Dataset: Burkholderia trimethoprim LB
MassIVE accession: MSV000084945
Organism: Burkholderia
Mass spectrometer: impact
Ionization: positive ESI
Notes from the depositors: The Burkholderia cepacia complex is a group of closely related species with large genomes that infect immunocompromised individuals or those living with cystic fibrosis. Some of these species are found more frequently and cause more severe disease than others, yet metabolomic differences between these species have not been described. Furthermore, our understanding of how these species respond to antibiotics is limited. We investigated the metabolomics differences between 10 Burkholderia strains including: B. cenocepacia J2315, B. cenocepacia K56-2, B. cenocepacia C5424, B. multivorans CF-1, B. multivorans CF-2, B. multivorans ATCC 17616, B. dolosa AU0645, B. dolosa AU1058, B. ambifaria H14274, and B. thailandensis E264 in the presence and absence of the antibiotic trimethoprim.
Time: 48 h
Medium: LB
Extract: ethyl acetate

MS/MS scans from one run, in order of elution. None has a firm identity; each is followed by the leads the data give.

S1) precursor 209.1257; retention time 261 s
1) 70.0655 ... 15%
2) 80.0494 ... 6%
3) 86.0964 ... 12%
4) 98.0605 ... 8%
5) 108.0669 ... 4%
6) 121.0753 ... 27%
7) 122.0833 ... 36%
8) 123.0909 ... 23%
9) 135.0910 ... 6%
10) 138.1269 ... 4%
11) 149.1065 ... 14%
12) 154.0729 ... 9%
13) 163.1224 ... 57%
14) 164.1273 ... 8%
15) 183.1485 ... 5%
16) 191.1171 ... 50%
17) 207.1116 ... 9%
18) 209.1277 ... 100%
Small ions: 86.0964 C5H12N+, 70.0655 C4H8N+.

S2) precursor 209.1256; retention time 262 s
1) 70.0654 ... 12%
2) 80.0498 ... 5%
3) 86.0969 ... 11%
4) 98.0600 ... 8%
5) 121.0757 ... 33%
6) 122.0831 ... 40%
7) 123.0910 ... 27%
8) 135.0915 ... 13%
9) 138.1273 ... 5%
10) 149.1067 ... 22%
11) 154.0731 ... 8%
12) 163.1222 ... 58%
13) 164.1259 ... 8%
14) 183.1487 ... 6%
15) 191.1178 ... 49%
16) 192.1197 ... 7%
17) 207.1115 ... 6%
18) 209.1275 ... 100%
Small ions: 86.0969 C5H12N+, 70.0654 C4H8N+.

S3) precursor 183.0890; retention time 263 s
1) 91.0544 ... 2% <C7H7+ (C5H4N2 lost)>
2) 115.0539 ... 22% <C9H7+ (C3H4N2 lost)>
3) 116.0564 ... 2%
4) 130.0647 ... 1%
5) 138.0565 ... 1%
6) 142.0404 ... 2%
7) 142.0644 ... 5% <C10H8N+ (C2H3N lost)>
8) 143.0683 ... 1%
9) 151.0458 ... 3%
10) 156.0805 ... 1% <C11H10N+ (HCN lost)>
11) 160.0515 ... 5%
12) 167.0617 ... 1%
13) 168.0682 ... 6%
14) 169.0571 ... 4%
15) 181.0759 ... 1%
16) 183.0910 ... 100% <C12H11N2+ precursor>
Tentatively Harman, Cc1nccc2c1[nH]c1ccccc12 or a related isomer (C12H10N2, [M+H]+). Confidence 0.56.
Ranked candidates for C12H10N2 [M+H]+: Harman, Cc1nccc2c1[nH]c1ccccc12 49% | Marinoquinoline A, Cc1nc2ccccc2c2cc[nH]c12 3% | something else 48%

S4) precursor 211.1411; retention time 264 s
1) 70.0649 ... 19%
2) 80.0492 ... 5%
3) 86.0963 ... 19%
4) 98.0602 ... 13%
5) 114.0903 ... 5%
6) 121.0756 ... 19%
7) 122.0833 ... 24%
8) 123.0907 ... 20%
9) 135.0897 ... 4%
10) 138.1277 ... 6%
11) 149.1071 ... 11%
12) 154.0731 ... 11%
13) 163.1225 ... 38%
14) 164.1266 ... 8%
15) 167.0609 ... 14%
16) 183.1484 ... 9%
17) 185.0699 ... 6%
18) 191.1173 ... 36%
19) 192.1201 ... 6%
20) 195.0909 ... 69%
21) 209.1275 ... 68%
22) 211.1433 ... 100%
Likely formula C11H18N2O2 ([M+H]+, ion C11H19N2O2+).

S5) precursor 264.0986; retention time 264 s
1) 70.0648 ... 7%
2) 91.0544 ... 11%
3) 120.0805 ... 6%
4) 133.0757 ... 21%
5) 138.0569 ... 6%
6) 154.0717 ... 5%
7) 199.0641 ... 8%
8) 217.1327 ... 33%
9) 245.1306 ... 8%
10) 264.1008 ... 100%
Small ions: 120.0805 C8H10N+, 91.0544 C7H7+, 70.0648 C4H8N+.

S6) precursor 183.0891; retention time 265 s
1) 91.0546 ... 3% <C7H7+ (C5H4N2 lost)>
2) 115.0540 ... 23% <C9H7+ (C3H4N2 lost)>
3) 116.0562 ... 2%
4) 130.0664 ... 1% <C9H8N+ (C3H3N lost)>
5) 140.0487 ... 1% <C10H6N+ (C2H5N lost)>
6) 142.0408 ... 3%
7) 142.0644 ... 5% <C10H8N+ (C2H3N lost)>
8) 151.0463 ... 4%
9) 160.0509 ... 7%
10) 167.0595 ... 2% <C11H7N2+ (CH4 lost)>
11) 168.0678 ... 8%
12) 169.0571 ... 5%
13) 183.0912 ... 100% <C12H11N2+ precursor>
Tentatively Harman, Cc1nccc2c1[nH]c1ccccc12 or a related isomer (C12H10N2, [M+H]+). Confidence 0.56.
Ranked candidates for C12H10N2 [M+H]+: Harman, Cc1nccc2c1[nH]c1ccccc12 49% | Marinoquinoline A, Cc1nc2ccccc2c2cc[nH]c12 3% | something else 48%

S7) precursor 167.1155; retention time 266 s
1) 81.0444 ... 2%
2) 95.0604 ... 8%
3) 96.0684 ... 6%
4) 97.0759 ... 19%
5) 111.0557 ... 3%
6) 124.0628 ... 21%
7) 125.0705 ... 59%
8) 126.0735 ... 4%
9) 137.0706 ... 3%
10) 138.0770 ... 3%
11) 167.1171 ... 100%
Small ions: 97.0759 C5H9N2+, 95.0604 C5H7N2+.

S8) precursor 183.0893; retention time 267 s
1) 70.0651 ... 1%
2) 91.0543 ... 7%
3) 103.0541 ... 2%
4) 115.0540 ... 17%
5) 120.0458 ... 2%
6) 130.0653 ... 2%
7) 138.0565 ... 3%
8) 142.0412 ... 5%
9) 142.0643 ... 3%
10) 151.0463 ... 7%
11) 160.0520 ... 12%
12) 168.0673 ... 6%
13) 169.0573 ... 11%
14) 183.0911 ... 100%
Harman, Cc1nccc2c1[nH]c1ccccc12; C12H10N2, [M+H]+. No standard was run.

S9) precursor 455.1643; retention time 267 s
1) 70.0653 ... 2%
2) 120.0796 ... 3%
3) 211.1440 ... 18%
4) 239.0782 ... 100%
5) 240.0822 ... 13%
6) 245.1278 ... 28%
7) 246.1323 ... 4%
Best ion formula, uncertain: C24H24N4NaO4+. Confidence 0.58.

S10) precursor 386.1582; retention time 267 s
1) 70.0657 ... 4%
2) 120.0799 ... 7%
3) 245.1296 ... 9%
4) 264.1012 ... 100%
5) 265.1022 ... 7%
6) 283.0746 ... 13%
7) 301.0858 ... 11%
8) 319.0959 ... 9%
Ranked ion formulas (unconfirmed): C19H25NNaO6+ (score 0.09, explains 100%).

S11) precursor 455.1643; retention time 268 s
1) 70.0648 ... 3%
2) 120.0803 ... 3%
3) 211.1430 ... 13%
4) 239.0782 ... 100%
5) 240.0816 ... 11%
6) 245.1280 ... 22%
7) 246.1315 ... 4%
Best ion formula, uncertain: C24H24N4NaO4+. Confidence 0.58.

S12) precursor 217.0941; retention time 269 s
1) 70.0656 ... 4% <C4H8N+>
2) 72.0442 ... 9% <C3H6NO+>
3) 95.0606 ... 3%
4) 100.0392 ... 94% <C4H6NO2+>
5) 101.0432 ... 4%
6) 103.0543 ... 4% <C8H7+>
7) 105.0693 ... 9% <C8H9+>
8) 106.0638 ... 4%
9) 118.0646 ... 74% <C8H8N+ (C4H5NO2 lost)>
10) 119.0684 ... 5%
11) 120.0810 ... 8% <C8H10N+ (C4H3NO2 lost)>
12) 130.0646 ... 100% <C9H8N+ (C3H5NO2 lost)>
13) 131.0681 ... 9%
14) 156.0671 ... 5%
15) 157.0754 ... 75% <C10H9N2+ (C2H4O2 lost)>
16) 158.0597 ... 24% <C10H8NO+ (C2H5NO lost)>
17) 159.0631 ... 4%
18) 170.0966 ... 3%
19) 171.0901 ... 7% <C11H11N2+ (CH2O2 lost)>
20) 172.1115 ... 19%
21) 175.0859 ... 92% <C10H11N2O+ (C2H2O lost)>
22) 176.0884 ... 9%
23) 189.1380 ... 3%
24) 199.0867 ... 9% <C12H11N2O+ (H2O lost)>
25) 217.0965 ... 21% <C12H13N2O2+ precursor>
Likely formula C12H12N2O2 ([M+H]+, ion C12H13N2O2+). Confidence 0.88.
Ranked candidates for C12H12N2O2 [M+H]+: N-Acetyl-beta-oxotryptamine, CC(=O)NCC(=O)c1c[nH]c2ccccc12 15% | something else 85%

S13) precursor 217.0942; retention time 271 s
1) 70.0654 ... 3%
2) 72.0445 ... 9% <C3H6NO+>
3) 91.0547 ... 3%
4) 100.0392 ... 100% <C4H6NO2+>
5) 101.0426 ... 4%
6) 103.0538 ... 3%
7) 105.0699 ... 7% <C8H9+>
8) 118.0648 ... 73% <C8H8N+ (C4H5NO2 lost)>
9) 119.0684 ... 8%
10) 120.0805 ... 5% <C8H10N+ (C4H3NO2 lost)>
11) 130.0649 ... 98% <C9H8N+ (C3H5NO2 lost)>
12) 131.0677 ... 11%
13) 156.0687 ... 6%
14) 157.0756 ... 74% <C10H9N2+ (C2H4O2 lost)>
15) 158.0599 ... 27% <C10H8NO+ (C2H5NO lost)>
16) 159.0624 ... 3%
17) 171.0911 ... 8% <C11H11N2+ (CH2O2 lost)>
18) 172.1116 ... 15%
19) 175.0861 ... 99% <C10H11N2O+ (C2H2O lost)>
20) 176.0892 ... 9%
21) 199.0869 ... 8% <C12H11N2O+ (H2O lost)>
22) 217.0967 ... 25% <C12H13N2O2+ precursor>
Likely formula C12H12N2O2 ([M+H]+, ion C12H13N2O2+). Confidence 0.88.
Ranked candidates for C12H12N2O2 [M+H]+: N-Acetyl-beta-oxotryptamine, CC(=O)NCC(=O)c1c[nH]c2ccccc12 15% | something else 85%

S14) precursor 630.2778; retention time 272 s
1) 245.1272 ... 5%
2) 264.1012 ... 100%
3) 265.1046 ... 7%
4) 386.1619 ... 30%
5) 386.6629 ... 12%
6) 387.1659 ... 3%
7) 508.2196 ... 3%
Ranked ion formulas (unconfirmed): C29H44NO14+ (score 0.14, explains 88%).

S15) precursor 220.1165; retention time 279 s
1) 69.0701 ... 4%
2) 94.0397 ... 2%
3) 124.0612 ... 3%
4) 125.0454 ... 10% <C4H5N4O+ (C6H9N lost)>
5) 135.0294 ... 4%
6) 136.0614 ... 4% <C5H6N5+ (C5H8O lost)>
7) 152.0559 ... 100% <C5H6N5O+ (C5H8 lost)>
8) 153.0585 ... 7%
9) 164.0560 ... 64% <C6H6N5O+ (C4H8 lost)>
10) 165.0584 ... 5%
11) 220.1187 ... 38% <C10H14N5O+ precursor>
Likely formula C10H13N5O ([M+H]+, ion C10H14N5O+). Confidence 0.85.

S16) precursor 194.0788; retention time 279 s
1) 70.0654 ... 5% <C4H8N+>
2) 94.0649 ... 31% <C6H8N+>
3) 98.0590 ... 4%
4) 101.0232 ... 7% <C4H5O3+ (C6H7N lost)>
5) 103.0536 ... 16% <C8H7+ (C2H5NO3 lost)>
6) 106.0281 ... 4% <C6H4NO+ (C4H8O2 lost)>
7) 106.0649 ... 17% <C7H8N+ (C3H4O3 lost)>
8) 120.0436 ... 8% <C7H6NO+ (C3H6O2 lost)>
9) 120.0795 ... 11% <C8H10N+ (C2H2O3 lost)>
10) 130.0648 ... 88% <C9H8N+ (CH2O2 + H2O lost)>
11) 131.0482 ... 7% <C9H7O+ (CH5NO2 lost)>
12) 131.0682 ... 8%
13) 148.0748 ... 100% <C9H10NO+ (CH2O2 lost)>
14) 149.0769 ... 11%
15) 176.0703 ... 37% <C10H10NO2+ (H2O lost)>
[M+H]+ of C10H11NO3; best candidate, uncertain: 4-(2-aminophenyl)-4-oxobutanoic acid, Nc1ccccc1C(=O)CCC(=O)O. Confidence 0.54.
Ranked candidates for C10H11NO3 [M+H]+: 4-(2-aminophenyl)-4-oxobutanoic acid, Nc1ccccc1C(=O)CCC(=O)O 54% | something else 46%

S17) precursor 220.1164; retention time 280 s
1) 69.0698 ... 3%
2) 124.0614 ... 3%
3) 125.0452 ... 8% <C4H5N4O+ (C6H9N lost)>
4) 135.0302 ... 3%
5) 136.0607 ... 5% <C5H6N5+ (C5H8O lost)>
6) 152.0559 ... 100% <C5H6N5O+ (C5H8 lost)>
7) 153.0584 ... 7%
8) 164.0560 ... 72% <C6H6N5O+ (C4H8 lost)>
9) 165.0576 ... 5%
10) 220.1187 ... 45% <C10H14N5O+ precursor>
Likely formula C10H13N5O ([M+H]+, ion C10H14N5O+). Confidence 0.85.

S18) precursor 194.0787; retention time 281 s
1) 94.0648 ... 34% <C6H8N+>
2) 101.0229 ... 4%
3) 103.0548 ... 8% <C8H7+ (C2H5NO3 lost)>
4) 106.0643 ... 13% <C7H8N+ (C3H4O3 lost)>
5) 120.0438 ... 10% <C7H6NO+ (C3H6O2 lost)>
6) 120.0807 ... 13% <C8H10N+ (C2H2O3 lost)>
7) 130.0646 ... 100% <C9H8N+ (CH2O2 + H2O lost)>
8) 131.0490 ... 8% <C9H7O+ (CH5NO2 lost)>
9) 131.0678 ... 11%
10) 148.0751 ... 94% <C9H10NO+ (CH2O2 lost)>
11) 149.0783 ... 9%
12) 154.0733 ... 3%
13) 176.0697 ... 43% <C10H10NO2+ (H2O lost)>
14) 177.0733 ... 5%
[M+H]+ of C10H11NO3; best candidate, uncertain: 4-(2-aminophenyl)-4-oxobutanoic acid, Nc1ccccc1C(=O)CCC(=O)O. Confidence 0.54.
Ranked candidates for C10H11NO3 [M+H]+: 4-(2-aminophenyl)-4-oxobutanoic acid, Nc1ccccc1C(=O)CCC(=O)O 54% | something else 46%

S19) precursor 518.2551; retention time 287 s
1) 152.0562 ... 33%
2) 164.0559 ... 19%
3) 220.1190 ... 100%
4) 221.1215 ... 11%
5) 306.1103 ... 9% <C14H16N3O5+>
6) 419.1898 ... 5%
7) 518.2573 ... 9% <C23H37N5NaO7+ precursor>
Best ion formula, uncertain: C23H37N5NaO7+. A better scan would help confirm this. Confidence 0.73.
Ranked candidates for C23H37N5O7 [M+Na]+: CCC(C)C(NC(=O)C1CCCN1C(=O)CNC(=O)C1CCC(=O)N1)C(=O)NC(C(=O)O)C(C)C (in silico) 10% | CC(C)CC(NC(=O)C1CCCN1C(=O)CNC(=O)C1CCC(=O)N1)C(=O)NC(C(=O)O)C(C)C (in silico) 5% | something else 85%
